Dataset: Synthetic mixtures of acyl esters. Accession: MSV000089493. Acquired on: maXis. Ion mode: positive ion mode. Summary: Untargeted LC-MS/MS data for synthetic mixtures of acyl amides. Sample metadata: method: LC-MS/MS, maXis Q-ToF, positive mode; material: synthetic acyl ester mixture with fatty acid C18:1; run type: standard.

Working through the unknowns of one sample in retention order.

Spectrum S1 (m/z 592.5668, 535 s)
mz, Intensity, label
268.2633, 4, C17H34NO+
286.2726, 6, C17H36NO2+
296.2974, 4, 
308.2939, 7, C20H38NO+
310.3103, 46, C20H40NO+
311.3144, 8, 
326.3065, 9, 
328.3204, 100, C20H42NO2+
329.3229, 23, 
589.4268, 20, 
590.4318, 11, 
592.5667, 19, C38H74NO3+ (precursor)
Interpretation: Likely formula C38H73NO3 ([M+H]+, ion C38H74NO3+).
Possible structures for C38H73NO3 [M+H]+ (probability): 0.27 N-(2-hydroxyethyl)-N-[(Z)-octadec-9-enoyl]octadecanamide, CCCCCCCCC=CCCCCCCCC(=O)N(CCO)C(=O)CCCCCCCCCCCCCCCCC; 0.13 2-(octadecanoylamino)ethyl (Z)-octadec-9-enoate, CCCCCCCCC=CCCCCCCCC(=O)OCCNC(=O)CCCCCCCCCCCCCCCCC; 0.60 not listed

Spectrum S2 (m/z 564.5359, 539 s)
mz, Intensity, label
149.1313, 38, C11H17+
163.1474, 23, C12H19+
205.1927, 22, 
223.2056, 17, C15H27O+
247.2416, 48, C18H31+
265.2530, 100, C18H33O+
266.2575, 22, 
469.4426, 22, 
487.4530, 65, 
488.4592, 14, 
505.4586, 59, C33H61O3+
506.4616, 26, 
561.3983, 38, 
562.3959, 24, 
Interpretation: Ion formula probably C36H70NO3+.

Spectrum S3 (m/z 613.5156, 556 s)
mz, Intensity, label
181.0825, 2, C8H14NaO3+
193.0829, 2, C9H14NaO3+
205.0850, 3, 
209.0766, 4, 
253.1037, 2, 
295.1484, 3, 
305.2491, 3, 
309.1268, 3, 
309.2807, 3, 
331.2604, 27, C20H36NaO2+
332.2612, 5, 
350.3161, 12, 
351.1768, 2, 
613.5159, 100, C38H70NaO4+ (precursor)
Interpretation: Ion formula probably C38H70NaO4+.
Possible structures for C38H70O4 [M+Na]+ (probability): 0.38 Polyoxyethylene dioleate, CCCCCCCCC=CCCCCCCCC(=O)OCCOC(=O)CCCCCCCC=CCCCCCCCC; 0.06 Coixenolide, CCCCCCC=CCCCCCCCCCC(=O)OC(C)C(C)OC(=O)CCCCCCCC=CCCCCCC; 0.56 not listed
